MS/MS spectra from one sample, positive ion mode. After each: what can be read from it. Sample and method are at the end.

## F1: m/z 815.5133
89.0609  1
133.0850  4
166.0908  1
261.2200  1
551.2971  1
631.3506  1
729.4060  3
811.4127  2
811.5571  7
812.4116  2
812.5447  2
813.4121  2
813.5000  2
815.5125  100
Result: Best ion formula, uncertain: C41H76NaO14+. This ion alone may not settle the call. Retention time: 6.3 min.

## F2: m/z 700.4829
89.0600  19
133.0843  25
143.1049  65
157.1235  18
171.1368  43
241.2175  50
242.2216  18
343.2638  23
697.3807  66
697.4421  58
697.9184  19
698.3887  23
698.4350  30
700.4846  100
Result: Best ion formula, uncertain: C34H70NO13+. A better scan would help confirm this. Much of the strong signal is not assigned to this ion. Retention time: 6.5 min.

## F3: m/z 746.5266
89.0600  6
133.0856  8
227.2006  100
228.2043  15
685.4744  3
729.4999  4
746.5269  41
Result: [M+NH4]+ of C36H72O14; probably CCCCCCCCCCCC(=O)OCCOCCOCCOCCOCCOCCOCCOCCOCCOCCOCCOCCO or a near isomer. Likely class: Fatty Acyls. Retention time: 6.2 min.
Annotated peaks: 89.0600: C4H9O2+ | 227.2006: C14H27O2+ | 729.4999: C36H73O14+ (NH3 lost) | 746.5269: precursor
Chance of each structure for C36H72O14 [M+NH4]+: CCCCCCCCCCCC(=O)OCCOCCOCCOCCOCCOCCOCCOCCOCCOCCOCCOCCO 72% | other 28%

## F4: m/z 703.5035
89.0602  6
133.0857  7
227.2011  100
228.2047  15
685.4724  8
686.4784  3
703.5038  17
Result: Likely formula C34H68O13 ([M+NH4]+, ion C34H72NO13+). The selected precursor is its M+1 isotope peak. Retention time: 6.2 min.

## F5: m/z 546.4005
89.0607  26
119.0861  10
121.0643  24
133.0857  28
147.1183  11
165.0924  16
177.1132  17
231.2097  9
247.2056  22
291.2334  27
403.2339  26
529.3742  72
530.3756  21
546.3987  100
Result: [M+NH4]+ of C29H52O8; a weak lead is CCCCCCCCCc1ccc(OCCOCCOCCOCCOCCOCCOCCO)cc1 or something close to it. Retention time: 6.4 min.
Annotated peaks: 119.0861: C9H11+ | 121.0643: C8H9O+ | 231.2097: C17H27+ | 247.2056: C17H27O+ | 403.2339: C20H35O8+ | 529.3742: C29H53O8+ (NH3 lost) | 546.3987: precursor
Chance of each structure for C29H52O8 [M+NH4]+: CCCCCCC(C)(C)c1ccc(OCCOCCOCCOCCOCCOCCOCCO)cc1 21% | CCCCCCCCCc1ccc(OCCOCCOCCOCCOCCOCCOCCO)cc1 12% | other 67%

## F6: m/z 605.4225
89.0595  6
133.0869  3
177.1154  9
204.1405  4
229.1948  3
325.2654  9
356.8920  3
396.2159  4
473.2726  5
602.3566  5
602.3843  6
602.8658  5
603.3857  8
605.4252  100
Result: Best ion formula, uncertain: C30H62NaO10+. A better scan would help confirm this. Retention time: 6.5 min.

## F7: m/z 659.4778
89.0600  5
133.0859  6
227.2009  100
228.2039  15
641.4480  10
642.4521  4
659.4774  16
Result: Fragments with one fitting formula: 89.0600 C4H9O2+. No formula scored well. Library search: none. Retention time: 6.2 min.

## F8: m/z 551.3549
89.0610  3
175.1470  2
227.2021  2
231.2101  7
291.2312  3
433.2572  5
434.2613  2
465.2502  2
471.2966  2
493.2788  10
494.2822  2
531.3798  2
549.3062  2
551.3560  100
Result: Best ion formula, uncertain: C29H52NaO8+. This ion alone may not settle the call. Retention time: 6.4 min.
Annotated peaks: 175.1470: C13H19+ | 231.2101: C17H27+ | 291.2312: C19H31O2+ | 433.2572: C23H38NaO6+ | 471.2966: C25H43O8+ (C4H9Na lost) | 493.2788: C25H42NaO8+ (C4H10 lost)

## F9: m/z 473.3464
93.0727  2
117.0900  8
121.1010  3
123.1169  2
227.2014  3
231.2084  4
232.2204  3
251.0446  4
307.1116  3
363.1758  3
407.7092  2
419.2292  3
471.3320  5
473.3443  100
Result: Fragments with one fitting formula: 123.1169 C9H15+, 121.1010 C9H13+. No formula scored well. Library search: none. Retention time: 6.6 min.

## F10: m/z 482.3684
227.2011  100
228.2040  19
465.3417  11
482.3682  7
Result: [M+NH4]+ of C24H48O8; probably CCCCCCCCCCCC(=O)OCCOCCOCCOCCOCCOCCO or a near isomer. Likely class: Fatty Acyls. Retention time: 6.2 min.
Annotated peaks: 227.2011: C14H27O2+ | 465.3417: C24H49O8+ (NH3 lost) | 482.3682: precursor
Chance of each structure for C24H48O8 [M+NH4]+: CCCCCCCCCCCC(=O)OCCOCCOCCOCCOCCOCCO 77% | other 23%

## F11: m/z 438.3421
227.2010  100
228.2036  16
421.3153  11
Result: [M+NH4]+ of C22H44O7; probably CCCCCCCCCCCC(=O)OCCOCCOCCOCCOCCO or a near isomer. Likely class: Fatty Acyls. Retention time: 6.3 min.
Annotated peaks: 227.2010: C14H27O2+ | 421.3153: C22H45O7+ (NH3 lost)
Chance of each structure for C22H44O7 [M+NH4]+: CCCCCCCCCCCC(=O)OCCOCCOCCOCCOCCO 75% | other 25%

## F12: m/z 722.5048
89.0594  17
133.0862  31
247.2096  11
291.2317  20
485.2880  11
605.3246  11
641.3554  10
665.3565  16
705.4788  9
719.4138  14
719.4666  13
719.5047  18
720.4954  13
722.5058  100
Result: Best ion formula, uncertain: C37H72NO12+. Retention time: 6.3 min.

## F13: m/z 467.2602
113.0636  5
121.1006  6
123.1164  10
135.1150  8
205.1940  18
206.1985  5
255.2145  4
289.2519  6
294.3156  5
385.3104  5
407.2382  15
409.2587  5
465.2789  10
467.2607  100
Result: Best ion formula, uncertain: C23H40NaO8+. A better scan would help confirm this. Retention time: 6.5 min.
Annotated peaks: 121.1006: C9H13+ | 123.1164: C9H15+ | 205.1940: C15H25+ | 289.2519: C20H33O+ | 407.2382: C21H36NaO6+ (C2H4O2 lost) | 409.2587: C23H37O6+ (H3NaO2 lost) | 467.2607: precursor

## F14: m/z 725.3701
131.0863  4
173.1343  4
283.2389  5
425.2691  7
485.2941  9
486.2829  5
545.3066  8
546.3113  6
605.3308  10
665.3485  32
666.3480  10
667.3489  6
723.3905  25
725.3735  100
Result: Best ion formula, uncertain: C35H58NaO14+. A better scan would help confirm this. Retention time: 6.6 min.

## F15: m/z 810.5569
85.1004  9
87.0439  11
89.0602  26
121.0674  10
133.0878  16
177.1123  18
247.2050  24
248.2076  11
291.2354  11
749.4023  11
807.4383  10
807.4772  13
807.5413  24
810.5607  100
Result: Best ion formula, uncertain: C41H80NO14+. Retention time: 6.3 min.

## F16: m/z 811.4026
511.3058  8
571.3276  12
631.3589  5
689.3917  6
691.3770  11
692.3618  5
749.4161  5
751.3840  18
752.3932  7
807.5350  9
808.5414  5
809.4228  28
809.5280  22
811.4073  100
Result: Best ion formula, uncertain: C39H64NaO16+. A better scan would help confirm this. Retention time: 6.5 min.

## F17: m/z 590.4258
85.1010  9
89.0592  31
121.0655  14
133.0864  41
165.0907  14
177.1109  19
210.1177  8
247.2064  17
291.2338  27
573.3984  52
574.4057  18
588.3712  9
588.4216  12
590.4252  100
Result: [M+NH4]+ of C31H56O9; a weak lead is CCCCCCCCCc1ccc(OCCOCCOCCOCCOCCOCCOCCOCCO)cc1 or something close to it. Retention time: 6.4 min.
Annotated peaks: 85.1010: C6H13+ | 121.0655: C8H9O+ | 165.0907: C10H13O2+ | 247.2064: C17H27O+ | 573.3984: C31H57O9+ (NH3 lost)
Chance of each structure for C31H56O9 [M+NH4]+: CCCCCCC(C)(C)c1ccc(OCCOCCOCCOCCOCCOCCOCCOCCO)cc1 19% | CCCCCCCCCc1ccc(OCCOCCOCCOCCOCCOCCOCCOCCO)cc1 18% | other 63%

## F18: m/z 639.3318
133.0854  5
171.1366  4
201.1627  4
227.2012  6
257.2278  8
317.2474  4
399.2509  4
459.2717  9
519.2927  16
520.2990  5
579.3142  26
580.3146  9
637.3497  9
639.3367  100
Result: Best ion formula, uncertain: C31H52NaO12+. A better scan would help confirm this. Retention time: 6.5 min.
Annotated peaks: 171.1366: C10H19O2+ | 201.1627: C15H21+ | 227.2012: C14H27O2+ | 317.2474: C21H33O2+ | 399.2509: C23H36NaO4+ | 459.2717: C25H40NaO6+ | 639.3367: precursor

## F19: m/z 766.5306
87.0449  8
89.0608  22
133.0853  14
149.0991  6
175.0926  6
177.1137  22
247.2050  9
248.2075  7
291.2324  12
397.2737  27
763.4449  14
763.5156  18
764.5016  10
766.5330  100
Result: Best ion formula, uncertain: C39H76NO13+. Retention time: 6.3 min.

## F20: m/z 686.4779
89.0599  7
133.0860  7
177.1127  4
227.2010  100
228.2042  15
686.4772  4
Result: Fragments with one fitting formula: 89.0599 C4H9O2+. No formula scored well. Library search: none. Retention time: 6.2 min.

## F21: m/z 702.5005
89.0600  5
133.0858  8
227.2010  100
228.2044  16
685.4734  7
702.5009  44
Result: [M+NH4]+ of C34H68O13; probably CCCCCCCCCCCC(=O)OCCOCCOCCOCCOCCOCCOCCOCCOCCOCCOCCO or a near isomer. Likely class: Fatty Acyls. Retention time: 6.2 min.
Annotated peaks: 89.0600: C4H9O2+ | 227.2010: C14H27O2+ | 685.4734: C34H69O13+ (NH3 lost) | 702.5009: precursor
Chance of each structure for C34H68O13 [M+NH4]+: CCCCCCCCCCCC(=O)OCCOCCOCCOCCOCCOCCOCCOCCOCCOCCOCCO 76% | other 24%

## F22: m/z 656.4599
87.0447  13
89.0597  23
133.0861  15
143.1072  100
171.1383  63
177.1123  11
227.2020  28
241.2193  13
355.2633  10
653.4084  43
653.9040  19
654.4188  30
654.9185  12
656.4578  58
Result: [M+NH4]+ of C32H62O12; a weak lead is CCCCCCCC(=O)OCCOCCOCCOCCOCCOCCOCCOCCOCCOC(=O)CCCCC or something close to it. A better scan would help confirm this. Retention time: 6.5 min.
Annotated peaks: 87.0447: C4H7O2+ | 89.0597: C4H9O2+ | 143.1072: C8H15O2+ | 171.1383: C10H19O2+ | 177.1123: C8H17O4+ | 355.2633: C24H35O2+ | 656.4578: precursor
Chance of each structure for C32H62O12 [M+NH4]+: CCCCCCCC(=O)OCCOCCOCCOCCOCCOCCOCCOCCOCCOC(=O)CCCCC 33% | CCCCCC(=O)OCCOCCOCCOCCOCCOCCOCCOCCOCCOC(=O)C(CC)CCCC 14% | CCCCCCCCCCCC(=O)OCCOCCOCCOCCOCCOCCOCCOCCOCCOC(C)=O 3% | other 50%

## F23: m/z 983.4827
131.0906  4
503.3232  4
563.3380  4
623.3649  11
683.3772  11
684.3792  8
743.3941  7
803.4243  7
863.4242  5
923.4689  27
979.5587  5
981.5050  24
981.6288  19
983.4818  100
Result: Best ion formula, uncertain: C47H76NaO20+. A better scan would help confirm this. Retention time: 6.6 min.

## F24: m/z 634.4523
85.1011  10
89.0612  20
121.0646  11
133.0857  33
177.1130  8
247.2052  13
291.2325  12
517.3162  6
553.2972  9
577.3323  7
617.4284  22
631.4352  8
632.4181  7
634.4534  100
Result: Tentatively Nonoxynol-9, CCCCCCCCCc1ccc(OCCOCCOCCOCCOCCOCCOCCOCCOCCO)cc1 (C33H60O10, [M+NH4]+). Retention time: 6.4 min.
Annotated peaks: 85.1011: C6H13+ | 121.0646: C8H9O+ | 247.2052: C17H27O+ | 291.2325: C19H31O2+ | 617.4284: C33H61O10+ (NH3 lost) | 634.4534: precursor
Chance of each structure for C33H60O10 [M+NH4]+: Nonoxynol-9, CCCCCCCCCc1ccc(OCCOCCOCCOCCOCCOCCOCCOCCOCCO)cc1 66% | CCC(C)CC(C)(CC)c1ccc(OCCOCCOCCOCCOCCOCCOCCOCCOCCO)cc1 5% | CCC(C)CCC(CC)c1ccc(OCCOCCOCCOCCOCCOCCOCCOCCOCCO)cc1 5% | CCCCCCC(C)(C)c1ccc(OCCOCCOCCOCCOCCOCCOCCOCCOCCO)cc1 3% | other 21%

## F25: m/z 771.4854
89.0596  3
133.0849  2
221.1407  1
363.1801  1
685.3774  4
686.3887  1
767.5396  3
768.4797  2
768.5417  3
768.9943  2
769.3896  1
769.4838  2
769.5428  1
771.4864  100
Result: Best ion formula, uncertain: C39H72NaO13+. Retention time: 6.3 min.

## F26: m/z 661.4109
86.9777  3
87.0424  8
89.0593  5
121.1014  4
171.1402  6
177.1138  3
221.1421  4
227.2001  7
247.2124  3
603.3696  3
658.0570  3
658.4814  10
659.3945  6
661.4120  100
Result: Fragments with one fitting formula: 121.1014 C9H13+, 89.0593 C4H9O2+. Often a marker: 89.0593 (polyethylene glycol unit); isomers are possible. No formula scored well. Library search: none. Retention time: 6.5 min.

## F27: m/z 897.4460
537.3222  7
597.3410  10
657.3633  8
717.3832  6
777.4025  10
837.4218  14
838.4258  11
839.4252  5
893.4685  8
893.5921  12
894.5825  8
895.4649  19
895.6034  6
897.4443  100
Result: Best ion formula, uncertain: C43H70NaO18+. A better scan would help confirm this. Retention time: 6.5 min.
Annotated peaks: 537.3222: C24H50NaO11+ | 717.3832: C37H58NaO12+ | 837.4218: C41H66NaO16+ (C2H4O2 lost) | 838.4258: C41H67NaO16+• | 897.4443: precursor

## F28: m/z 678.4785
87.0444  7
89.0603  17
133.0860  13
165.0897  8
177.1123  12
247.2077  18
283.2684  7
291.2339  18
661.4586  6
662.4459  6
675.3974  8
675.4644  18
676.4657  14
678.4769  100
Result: Best ion formula, uncertain: C35H68NO11+. Retention time: 6.3 min.

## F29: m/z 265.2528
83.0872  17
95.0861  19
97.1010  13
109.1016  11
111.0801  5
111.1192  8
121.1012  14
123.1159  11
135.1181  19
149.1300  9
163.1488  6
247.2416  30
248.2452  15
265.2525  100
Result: Ion formula C18H33O+; adduct and structure open. Likely class: Fatty Acyls. Retention time: 6.4 min.
Annotated peaks: 95.0861: C7H11+ | 97.1010: C7H13+ | 109.1016: C8H13+ | 111.0801: C7H11O+ | 121.1012: C9H13+ | 123.1159: C9H15+ | 163.1488: C12H19+ | 247.2416: C18H31+ (H2O lost) | 265.2525: precursor

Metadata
Organism: Homo sapiens
Acquired on: maXis impact HD
Study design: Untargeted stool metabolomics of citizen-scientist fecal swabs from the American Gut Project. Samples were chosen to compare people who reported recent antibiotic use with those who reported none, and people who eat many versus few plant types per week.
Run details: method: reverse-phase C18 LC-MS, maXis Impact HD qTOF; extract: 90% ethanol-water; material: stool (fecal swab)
Project: American Gut Phase 1 - Metabolomics
